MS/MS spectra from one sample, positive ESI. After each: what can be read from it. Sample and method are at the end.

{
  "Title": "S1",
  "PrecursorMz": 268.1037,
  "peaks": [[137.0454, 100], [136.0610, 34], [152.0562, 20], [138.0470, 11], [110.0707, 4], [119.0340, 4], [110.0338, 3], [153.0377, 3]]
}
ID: [M+H]+ of C10H13N5O4; best candidate, uncertain: Adenosine, Nc1ncnc2c1ncn2C1OC(CO)C(O)C1O. Likely class: Purine nucleosides. Estimated probability 0.64. Elutes at 0.4 min.
Structure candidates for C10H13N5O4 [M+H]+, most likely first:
  Adenosine, Nc1ncnc2c1ncn2C1OC(CO)C(O)C1O, p=0.64
  2'-Deoxyguanosine, N=c1nc(O)c2ncn(C3CC(O)C(CO)O3)c2[nH]1, p=0.03
  none of these, p=0.33
Peak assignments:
  152.0562 C5H6N5O+
  137.0454 C5H5N4O+
  136.0610 C5H6N5+
  119.0340 C4H7O4+
  110.0707 C5H8N3+

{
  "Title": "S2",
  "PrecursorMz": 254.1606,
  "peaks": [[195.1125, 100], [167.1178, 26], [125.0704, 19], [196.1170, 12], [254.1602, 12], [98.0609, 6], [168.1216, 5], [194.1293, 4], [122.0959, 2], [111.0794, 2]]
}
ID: [M+H]+ of C11H19N5O2; a weak lead is Verpacamide A, NC(N)=NCCCC1NC(=O)C2CCCN2C1=O or something close to it. Estimated probability 0.68. Elutes at 0.4 min.
Structure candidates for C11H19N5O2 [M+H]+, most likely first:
  Verpacamide A, NC(N)=NCCCC1NC(=O)C2CCCN2C1=O, p=0.68
  none of these, p=0.32
Peak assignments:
  254.1602 C11H20N5O2+ (precursor)
  195.1125 C10H15N2O2+ (loss of CH5N3)
  194.1293 C10H16N3O+ (loss of CH4N2O)
  167.1178 C9H15N2O+ (loss of C2H5N3O)
  125.0704 C6H9N2O+
  98.0609 C5H8NO+

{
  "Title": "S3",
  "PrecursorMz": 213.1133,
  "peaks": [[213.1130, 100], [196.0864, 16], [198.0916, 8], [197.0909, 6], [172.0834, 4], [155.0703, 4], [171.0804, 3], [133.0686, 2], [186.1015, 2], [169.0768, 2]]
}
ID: Composition C12H13N4+; not identified further. A better scan would help confirm this. Elutes at 3.0 min.

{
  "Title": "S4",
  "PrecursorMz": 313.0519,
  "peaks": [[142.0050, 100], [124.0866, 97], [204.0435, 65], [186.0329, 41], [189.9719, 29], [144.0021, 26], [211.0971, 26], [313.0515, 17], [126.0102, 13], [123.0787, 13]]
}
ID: [M+H]+ of C12H13ClN4O2S; best candidate, uncertain: Cc1cc(C)nc(NS(=O)(=O)c2ccc(N)c(Cl)c2)n1. Estimated probability 0.65. Elutes at 4.2 min.
Structure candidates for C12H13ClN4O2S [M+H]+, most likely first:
  Cc1cc(C)nc(NS(=O)(=O)c2ccc(N)c(Cl)c2)n1, p=0.65
  Cc1cc(C)nc(NS(=O)(=O)c2ccc(N)cc2Cl)n1, p=0.05
  none of these, p=0.30
Peak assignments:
  313.0515 C12H14ClN4O2S+ (precursor)
  211.0971 C12H11N4+
  204.0435 C11H9ClN2+•
  189.9719 C6H5ClNO2S+
  186.0329 C6H8N3O2S+
  142.0050 C6H5ClNO+
  126.0102 C6H5ClN+
  124.0866 C6H10N3+
  123.0787 C6H9N3+•

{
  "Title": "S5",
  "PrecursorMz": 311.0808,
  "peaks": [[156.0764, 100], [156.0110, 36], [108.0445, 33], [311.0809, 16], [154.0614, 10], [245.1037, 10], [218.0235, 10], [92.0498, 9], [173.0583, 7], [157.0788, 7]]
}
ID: Likely Sulfadimethoxine, COc1cc(NS(=O)(=O)c2ccc(N)cc2)nc(OC)n1 (C12H14N4O4S, [M+H]+). Estimated probability 0.79. Elutes at 4.4 min.
Structure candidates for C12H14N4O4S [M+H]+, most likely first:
  Sulfadimethoxine, COc1cc(NS(=O)(=O)c2ccc(N)cc2)nc(OC)n1, p=0.79
  sulphamoprine, COc1cc(OC)nc(NS(=O)(=O)c2ccc(N)cc2)n1, p=0.09
  Sulfadoxine, COc1ncnc(NS(=O)(=O)c2ccc(N)cc2)c1OC, p=0.05
  none of these, p=0.07
Peak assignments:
  311.0809 C12H15N4O4S+ (precursor)
  245.1037 C12H13N4O2+ (loss of H2O2S)
  218.0235 C6H8N3O4S+ (*S(=O)(=O)Nc1cc(OC)nc(OC)n1)
  156.0764 C6H10N3O2+ (*Nc1cc(OC)nc(OC)n1)
  156.0110 C6H6NO2S+ (*S(=O)(=O)c1ccc(N)cc1)
  154.0614 C6H8N3O2+ (*Nc1cc(OC)nc(OC)n1)
  108.0445 C6H6NO+
  92.0498 C6H6N+ (*c1ccc(N)cc1)

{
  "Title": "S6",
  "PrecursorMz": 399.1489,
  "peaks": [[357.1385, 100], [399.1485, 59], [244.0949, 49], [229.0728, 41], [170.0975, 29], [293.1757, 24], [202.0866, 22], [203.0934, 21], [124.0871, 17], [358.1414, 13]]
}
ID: Likely formula C20H22N4O3S ([M+H]+, ion C20H23N4O3S+). Estimated probability 0.80. Elutes at 5.0 min.
Structure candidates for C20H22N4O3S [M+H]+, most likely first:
  CC(=O)c1cc(C)n(-c2ccc(S(=O)(=O)Nc3nc(C)cc(C)n3)cc2)c1C (in silico), p=0.17
  none of these, p=0.83
Peak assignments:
  399.1485 C20H23N4O3S+ (precursor)
  357.1385 C18H21N4O2S+ (loss of C2H2O)
  293.1757 C18H21N4+
  244.0949 C12H12N4O2+•
  203.0934 C10H11N4O+
  202.0866 C12H12NO2+
  124.0871 C6H10N3+

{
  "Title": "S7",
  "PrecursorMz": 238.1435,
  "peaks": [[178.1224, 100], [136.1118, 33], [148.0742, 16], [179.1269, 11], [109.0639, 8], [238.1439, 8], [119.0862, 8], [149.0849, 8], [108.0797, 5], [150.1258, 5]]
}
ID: Likely formula C13H19NO3 ([M+H]+, ion C13H20NO3+). Estimated probability 0.89. Elutes at 5.4 min.
Peak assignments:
  238.1439 C13H20NO3+ (precursor)
  178.1224 C11H16NO+ (loss of C2H4O2)
  136.1118 C9H14N+
  119.0862 C9H11+
  109.0639 C7H9O+
  108.0797 C7H10N+

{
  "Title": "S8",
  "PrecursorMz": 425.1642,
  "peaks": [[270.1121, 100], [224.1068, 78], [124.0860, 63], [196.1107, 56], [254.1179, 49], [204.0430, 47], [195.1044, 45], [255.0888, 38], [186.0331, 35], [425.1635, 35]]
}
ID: Small ions: 124.0860 C6H10N3+. Ranked ion formulas (unconfirmed): C22H25N4O3S+ (95% of fragment height). Elutes at 5.6 min.

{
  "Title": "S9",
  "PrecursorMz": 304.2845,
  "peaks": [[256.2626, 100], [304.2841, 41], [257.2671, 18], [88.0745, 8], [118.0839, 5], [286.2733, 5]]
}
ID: [M+H]+ of C17H37NO3; a weak lead is N,N-bis(2-hydroxyethyl)tridecan-1-amine oxide, CCCCCCCCCCCCC[N+]([O-])(CCO)CCO or something close to it. Likely class: Organonitrogen compounds. Estimated probability 0.68. Elutes at 6.1 min.
Structure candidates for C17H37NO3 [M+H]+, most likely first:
  N,N-bis(2-hydroxyethyl)tridecan-1-amine oxide, CCCCCCCCCCCCC[N+]([O-])(CCO)CCO, p=0.68
  none of these, p=0.32
Peak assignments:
  304.2841 C17H38NO3+ (precursor)
  286.2733 C17H36NO2+ (loss of H2O)
  256.2626 C16H34NO+ (loss of CH4O2)

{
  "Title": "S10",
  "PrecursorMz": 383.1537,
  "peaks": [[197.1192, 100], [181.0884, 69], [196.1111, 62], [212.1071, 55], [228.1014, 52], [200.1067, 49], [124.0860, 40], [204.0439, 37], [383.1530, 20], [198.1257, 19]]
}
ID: Tentative composition C20H23N4O2S+. Estimated probability 0.78. Elutes at 6.3 min.
Peak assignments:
  383.1530 C20H23N4O2S+ (precursor)
  228.1014 C14H14NO2+
  212.1071 C14H14NO+
  200.1067 C13H14NO+
  197.1192 C14H15N+•
  124.0860 C6H10N3+

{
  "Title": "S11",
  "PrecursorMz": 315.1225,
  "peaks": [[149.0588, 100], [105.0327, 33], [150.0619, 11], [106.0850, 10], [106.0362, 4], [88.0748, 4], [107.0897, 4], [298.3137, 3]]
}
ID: Likely Diethylene glycol dibenzoate, O=C(OCCOCCOC(=O)c1ccccc1)c1ccccc1 (C18H18O5, [M+H]+). Estimated probability 0.83. Elutes at 6.5 min.
Structure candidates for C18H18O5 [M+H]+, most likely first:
  Diethylene glycol dibenzoate, O=C(OCCOCCOC(=O)c1ccccc1)c1ccccc1, p=0.83
  none of these, p=0.17
Peak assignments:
  149.0588 C9H9O2+ (*CCOC(=O)c1ccccc1)
  105.0327 C7H5O+ benzoyl

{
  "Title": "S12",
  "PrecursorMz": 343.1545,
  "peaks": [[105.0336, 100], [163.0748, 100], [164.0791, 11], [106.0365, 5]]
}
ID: [M+H]+ of C20H22O5; best candidate, uncertain: Di(propylene glycol) dibenzoate, CC(COCC(C)OC(=O)c1ccccc1)OC(=O)c1ccccc1. Estimated probability 0.61. Elutes at 7.2 min.
Structure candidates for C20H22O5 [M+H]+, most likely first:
  Di(propylene glycol) dibenzoate, CC(COCC(C)OC(=O)c1ccccc1)OC(=O)c1ccccc1, p=0.61
  2-(2-benzoyloxypropoxy)propyl benzoate, CC(COC(=O)c1ccccc1)OCC(C)OC(=O)c1ccccc1, p=0.11
  3-(3-benzoyloxypropoxy)propyl benzoate, O=C(OCCCOCCCOC(=O)c1ccccc1)c1ccccc1, p=0.10
  2-(1-benzoyloxypropan-2-yloxy)propyl benzoate, CC(COC(=O)c1ccccc1)OC(C)COC(=O)c1ccccc1, p=0.09
  none of these, p=0.09
Peak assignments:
  163.0748 C10H11O2+
  105.0336 C7H5O+

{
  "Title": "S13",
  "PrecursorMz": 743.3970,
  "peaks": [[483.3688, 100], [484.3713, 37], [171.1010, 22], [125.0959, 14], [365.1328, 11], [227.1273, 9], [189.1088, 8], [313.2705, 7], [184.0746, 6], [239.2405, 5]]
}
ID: A weak lead: PI 25:1;O2, C34H63O15P, [M+H]+. Estimated probability 0.67. Elutes at 7.3 min.
Peak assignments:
  483.3688 C28H51O6+
  227.1273 C12H19O4+
  171.1010 C9H15O3+
  125.0959 C8H13O+

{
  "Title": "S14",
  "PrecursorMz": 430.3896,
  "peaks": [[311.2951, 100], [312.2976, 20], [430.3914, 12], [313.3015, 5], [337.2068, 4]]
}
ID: [M]+ of C25H52NO4; a weak lead is bis(2-hydroxyethyl)-methyl-(2-octadecanoyloxyethyl)azanium, CCCCCCCCCCCCCCCCCC(=O)OCC[N+](C)(CCO)CCO or something close to it. Estimated probability 0.62. Elutes at 8.0 min.
Structure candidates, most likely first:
  bis(2-hydroxyethyl)-methyl-(2-octadecanoyloxyethyl)azanium, CCCCCCCCCCCCCCCCCC(=O)OCC[N+](C)(CCO)CCO as [M]+, p=0.62
  2-(2-prop-2-enoxyethoxy)ethyl octadecanoate, C=CCOCCOCCOC(=O)CCCCCCCCCCCCCCCCC as [M+NH4]+, p=0.04
  2-[2-[2-(methylamino)ethoxy]ethoxy]ethyl octadecanoate, CCCCCCCCCCCCCCCCCC(=O)OCCOCCOCCNC as [M+H]+, p=0.03
  none of these, p=0.31
Peak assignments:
  430.3914 C25H52NO4+ (precursor)
  311.2951 C20H39O2+

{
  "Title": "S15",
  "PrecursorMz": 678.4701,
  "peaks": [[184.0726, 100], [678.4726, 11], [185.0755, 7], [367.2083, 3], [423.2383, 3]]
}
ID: Likely formula C35H68NO9P ([M+H]+, ion C35H69NO9P+). Estimated probability 0.75. Elutes at 8.7 min.
Peak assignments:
  678.4726 C35H69NO9P+ (precursor)
  184.0726 C5H15NO4P+

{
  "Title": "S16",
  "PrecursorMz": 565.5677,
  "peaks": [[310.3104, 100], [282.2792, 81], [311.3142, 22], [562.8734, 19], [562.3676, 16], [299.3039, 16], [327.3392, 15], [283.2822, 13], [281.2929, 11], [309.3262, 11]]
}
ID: Tentative composition C36H73N2O2+. A better scan would help confirm this. Estimated probability 0.71. Elutes at 9.0 min.
Structure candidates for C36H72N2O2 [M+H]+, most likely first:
  N-[2-(hexadecanoylamino)ethyl]octadecanamide, CCCCCCCCCCCCCCCCCC(=O)NCCNC(=O)CCCCCCCCCCCCCCC, p=0.10
  N-[4-(hexadecanoylamino)butyl]hexadecanamide, CCCCCCCCCCCCCCCC(=O)NCCCCNC(=O)CCCCCCCCCCCCCCC, p=0.07
  none of these, p=0.83
Peak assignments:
  310.3104 C20H40NO+
  309.3262 C20H41N2+
  299.3039 C18H39N2O+
  282.2792 C18H36NO+

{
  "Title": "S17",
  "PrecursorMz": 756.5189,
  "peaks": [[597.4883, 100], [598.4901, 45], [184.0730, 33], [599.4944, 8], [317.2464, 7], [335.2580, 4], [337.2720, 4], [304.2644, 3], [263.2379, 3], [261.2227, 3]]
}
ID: A weak lead: PE 36:4;O, C41H74NO9P, [M+H]+. Estimated probability 0.61. Elutes at 9.1 min.
Peak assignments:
  335.2580 C21H35O3+
  317.2464 C21H33O2+
  184.0730 C5H15NO4P+

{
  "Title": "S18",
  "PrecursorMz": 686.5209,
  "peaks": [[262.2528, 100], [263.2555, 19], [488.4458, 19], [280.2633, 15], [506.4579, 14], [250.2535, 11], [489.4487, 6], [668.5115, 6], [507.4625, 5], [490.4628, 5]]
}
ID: A weak lead: HexCer 32:2;O3, C38H71NO9, [M+H]+. Estimated probability 0.62. Elutes at 9.4 min.
Peak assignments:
  668.5115 C38H70NO8+ (loss of H2O)
  506.4579 C32H60NO3+
  490.4628 C32H60NO2+
  488.4458 C32H58NO2+
  280.2633 C18H34NO+
  262.2528 C18H32N+
  250.2535 C17H32N+

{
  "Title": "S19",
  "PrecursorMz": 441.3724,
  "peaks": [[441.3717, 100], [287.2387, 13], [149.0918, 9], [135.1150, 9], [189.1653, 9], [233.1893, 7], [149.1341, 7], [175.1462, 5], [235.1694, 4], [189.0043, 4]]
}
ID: Composition C30H49O2+; not identified further. A better scan would help confirm this. Elutes at 9.4 min.

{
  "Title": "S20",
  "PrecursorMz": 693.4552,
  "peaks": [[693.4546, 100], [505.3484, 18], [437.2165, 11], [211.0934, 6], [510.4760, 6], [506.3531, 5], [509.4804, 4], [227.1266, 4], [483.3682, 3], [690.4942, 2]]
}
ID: Tentative composition C37H66NaO10+. Elutes at 9.5 min.
Peak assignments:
  693.4546 C37H66NaO10+ (precursor)
  505.3484 C28H50NaO6+
  483.3682 C28H51O6+
  437.2165 C21H34NaO8+
  227.1266 C12H19O4+
  211.0934 C9H16NaO4+

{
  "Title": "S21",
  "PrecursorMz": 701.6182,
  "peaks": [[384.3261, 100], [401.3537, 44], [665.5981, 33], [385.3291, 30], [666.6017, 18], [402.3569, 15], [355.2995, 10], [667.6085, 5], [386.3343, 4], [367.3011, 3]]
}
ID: Tentative composition C44H81N2O4+. Estimated probability 0.67. Elutes at 9.6 min.
Structure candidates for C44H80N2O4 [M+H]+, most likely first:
  CCCCCCC(O)CCCCCCCCCCC(=O)NCc1cccc(CNC(=O)CCCCCCCCCCC(O)CCCCCC)c1, p=0.28
  CCCCCCC(O)CCCCCCCCCCC(=O)NCc1ccc(CNC(=O)CCCCCCCCCCC(O)CCCCCC)cc1, p=0.17
  CCCCCCCC(O)CCCCCCCCCC(=O)NCc1cccc(CNC(=O)CCCCCCCCCC(O)CCCCCCC)c1, p=0.03
  none of these, p=0.52
Peak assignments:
  666.6017 C44H78N2O2+•
  665.5981 C44H77N2O2+ (loss of 2 H2O)
  401.3537 C26H45N2O+
  384.3261 C26H42NO+
  355.2995 C25H39O+

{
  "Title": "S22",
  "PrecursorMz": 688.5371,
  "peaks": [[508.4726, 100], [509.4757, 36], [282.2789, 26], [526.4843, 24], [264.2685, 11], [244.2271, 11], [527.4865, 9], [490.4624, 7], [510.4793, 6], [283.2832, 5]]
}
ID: A weak lead: HexCer 32:1;O3, C38H73NO9, [M+H]+. Estimated probability 0.55. Elutes at 9.6 min.
Peak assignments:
  526.4843 C32H64NO4+
  508.4726 C32H62NO3+
  490.4624 C32H60NO2+
  282.2789 C18H36NO+
  264.2685 C18H34N+
  244.2271 C14H30NO2+

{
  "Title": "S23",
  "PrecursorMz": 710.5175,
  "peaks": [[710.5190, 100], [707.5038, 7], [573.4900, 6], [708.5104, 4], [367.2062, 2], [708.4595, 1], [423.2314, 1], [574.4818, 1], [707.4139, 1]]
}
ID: Composition C38H73NNaO9+; not identified further. This ion alone may not settle the call. Elutes at 9.6 min.

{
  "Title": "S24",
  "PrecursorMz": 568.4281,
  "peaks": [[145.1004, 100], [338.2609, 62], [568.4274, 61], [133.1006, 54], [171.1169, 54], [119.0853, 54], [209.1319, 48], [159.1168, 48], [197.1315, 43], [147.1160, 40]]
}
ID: Small ions: 171.1169 C13H15+, 159.1168 C12H15+, 147.1160 C11H15+, 145.1004 C11H13+, 133.1006 C10H13+, 119.0853 C9H11+. Elutes at 9.6 min.

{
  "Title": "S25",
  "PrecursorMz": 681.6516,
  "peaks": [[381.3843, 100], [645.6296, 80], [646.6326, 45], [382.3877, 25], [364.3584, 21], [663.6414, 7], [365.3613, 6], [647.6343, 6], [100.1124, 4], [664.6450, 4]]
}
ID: [M+H]+ of C42H84N2O4; a weak lead is CCCCCCC(O)CCCCCCCCCCC(=O)NCCCCCCNC(=O)CCCCCCCCCCC(O)CCCCCC or something close to it. Estimated probability 0.51. Elutes at 9.6 min.
Structure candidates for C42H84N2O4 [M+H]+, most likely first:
  CCCCCCC(O)CCCCCCCCCCC(=O)NCCCCCCNC(=O)CCCCCCCCCCC(O)CCCCCC, p=0.51
  CCCCCCCCC(O)CCCCCCCCC(=O)NCCCCCCNC(=O)CCCCCCCCC(O)CCCCCCCC, p=0.04
  none of these, p=0.45
Peak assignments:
  663.6414 C42H83N2O3+ (loss of H2O)
  645.6296 C42H81N2O2+ (loss of 2 H2O)
  381.3843 C24H49N2O+
  364.3584 C24H46NO+

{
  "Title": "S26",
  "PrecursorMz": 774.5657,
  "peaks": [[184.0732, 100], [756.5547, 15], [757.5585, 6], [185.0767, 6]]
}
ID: Likely formula C42H80NO9P ([M+H]+, ion C42H81NO9P+). Estimated probability 0.97. Elutes at 9.8 min.
Peak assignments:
  756.5547 C42H79NO8P+ (loss of H2O)
  184.0732 C5H15NO4P+

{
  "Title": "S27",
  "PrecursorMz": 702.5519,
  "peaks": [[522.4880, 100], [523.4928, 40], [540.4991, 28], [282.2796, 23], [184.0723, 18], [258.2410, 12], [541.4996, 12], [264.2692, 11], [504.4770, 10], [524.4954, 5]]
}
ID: A weak lead: HexCer 33:1;O3, C39H75NO9, [M+H]+. Estimated probability 0.58. Elutes at 9.9 min.
Peak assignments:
  540.4991 C33H66NO4+
  522.4880 C33H64NO3+
  504.4770 C33H62NO2+
  282.2796 C18H36NO+
  264.2692 C18H34N+
  258.2410 C15H32NO2+
  184.0723 C9H12O4+•

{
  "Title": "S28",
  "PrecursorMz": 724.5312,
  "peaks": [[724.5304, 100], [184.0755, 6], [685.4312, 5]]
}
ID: Composition C41H75NO7P+; not identified further. A better scan would help confirm this. Estimated probability 0.90. Elutes at 9.9 min.
Peak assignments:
  724.5304 C41H75NO7P+ (precursor)
  184.0755 C12H10NO+

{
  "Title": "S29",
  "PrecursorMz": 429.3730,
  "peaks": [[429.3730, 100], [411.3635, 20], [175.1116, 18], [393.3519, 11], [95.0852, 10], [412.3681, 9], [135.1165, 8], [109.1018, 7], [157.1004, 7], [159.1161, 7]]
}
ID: [M+H]+ of C29H48O2; a weak lead is CCC(CCC(C)C1CCC2C3C(=O)C=C4CC(O)CCC4(C)C3CCC12C)C(C)C or something close to it. Likely class: Steroids and steroid derivatives. Estimated probability 0.50. Elutes at 9.9 min.
Structure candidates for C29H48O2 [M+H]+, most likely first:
  CCC(CCC(C)C1CCC2C3C(=O)C=C4CC(O)CCC4(C)C3CCC12C)C(C)C, p=0.24
  6alpha-hydroxystigmast-4-en-3-one, CCC(CCC(C)C1CCC2C3CC(O)C4=CC(=O)CCC4(C)C3CCC12C)C(C)C, p=0.10
  CCC(CCC(C)C1CCC2C3C(C=O)=C4CC(O)CCC4(C)C3CCC12C)C(C)C, p=0.05
  none of these, p=0.61
Peak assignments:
  429.3730 C29H49O2+ (precursor)
  411.3635 C29H47O+ (loss of H2O)
  393.3519 C29H45+ (loss of 2 H2O)
  175.1116 C12H15O+
  159.1161 C12H15+
  157.1004 C12H13+
  135.1165 C10H15+
  109.1018 C8H13+
  95.0852 C7H11+

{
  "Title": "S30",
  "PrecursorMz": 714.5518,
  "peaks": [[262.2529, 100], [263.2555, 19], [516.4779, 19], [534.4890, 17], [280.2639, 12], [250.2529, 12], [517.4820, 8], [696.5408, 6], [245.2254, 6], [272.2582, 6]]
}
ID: A weak lead: HexCer 34:2;O3, C40H75NO9, [M+H]+. Estimated probability 0.53. Elutes at 10.0 min.
Peak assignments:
  696.5408 C40H74NO8+ (loss of H2O)
  534.4890 C34H64NO3+
  516.4779 C34H62NO2+
  280.2639 C18H34NO+
  272.2582 C16H34NO2+
  262.2529 C18H32N+
  250.2529 C17H32N+
  245.2254 C18H29+

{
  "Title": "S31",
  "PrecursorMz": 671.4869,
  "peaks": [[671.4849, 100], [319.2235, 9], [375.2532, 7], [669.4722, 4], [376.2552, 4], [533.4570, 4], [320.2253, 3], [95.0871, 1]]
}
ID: Tentative composition C39H68NaO7+. Elutes at 10.1 min.
Peak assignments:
  671.4849 C39H68NaO7+ (precursor)
  533.4570 C34H61O4+
  375.2532 C23H35O4+
  319.2235 C18H32NaO3+

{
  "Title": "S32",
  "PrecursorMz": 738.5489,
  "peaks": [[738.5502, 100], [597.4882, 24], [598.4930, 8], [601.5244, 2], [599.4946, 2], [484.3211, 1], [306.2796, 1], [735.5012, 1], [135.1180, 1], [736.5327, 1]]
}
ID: Likely the lipid HexCer 34:1;O3 (C40H77NO9, [M+Na]+). This ion alone may not settle the call. Estimated probability 0.90. Elutes at 10.2 min.
Peak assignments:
  738.5502 C40H77NNaO9+ (precursor)
  484.3211 C24H47NNaO7+
  306.2796 C20H36NO+

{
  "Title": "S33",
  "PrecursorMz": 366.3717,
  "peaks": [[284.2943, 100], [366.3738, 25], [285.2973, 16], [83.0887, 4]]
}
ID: [M+H]+ of C24H47NO; a weak lead is N-cyclohexyloctadecanamide, CCCCCCCCCCCCCCCCCC(=O)NC1CCCCC1 or something close to it. Estimated probability 0.66. Elutes at 10.2 min.
Structure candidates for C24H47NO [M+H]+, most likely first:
  N-cyclohexyloctadecanamide, CCCCCCCCCCCCCCCCCC(=O)NC1CCCCC1, p=0.66
  none of these, p=0.34
Peak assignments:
  366.3738 C24H48NO+ (precursor)
  284.2943 C18H38NO+ (loss of C6H10)

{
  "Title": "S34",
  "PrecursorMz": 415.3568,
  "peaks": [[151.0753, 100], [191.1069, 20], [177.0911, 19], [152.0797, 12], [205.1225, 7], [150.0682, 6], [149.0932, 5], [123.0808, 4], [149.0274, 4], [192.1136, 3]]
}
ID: Tentative composition C28H47O2+. Estimated probability 0.87. Elutes at 10.3 min.
Structure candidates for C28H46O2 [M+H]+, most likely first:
  CC(C)=CCCC(C)CCCC(C)CCCC1(C)CCc2cc(O)c(C)c(C)c2O1, p=0.28
  CC(C)=CCCC(C)CCCC(C)CCCC1(C)CCc2c(C)c(O)cc(C)c2O1, p=0.13
  none of these, p=0.59
Peak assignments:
  205.1225 C13H17O2+
  191.1069 C12H15O2+
  177.0911 C11H13O2+
  151.0753 C9H11O2+

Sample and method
Source given for the study: food metagenome
Instrument: maXis
Sample: material: cicerchia; food source: plant; extract: ethanol-water (19:1); method: C18 reverse phase UHPLC, maXis Impact HD, ESI positive, LC-MS/MS
Title: GFOP - Food - Italy - Italy plate1
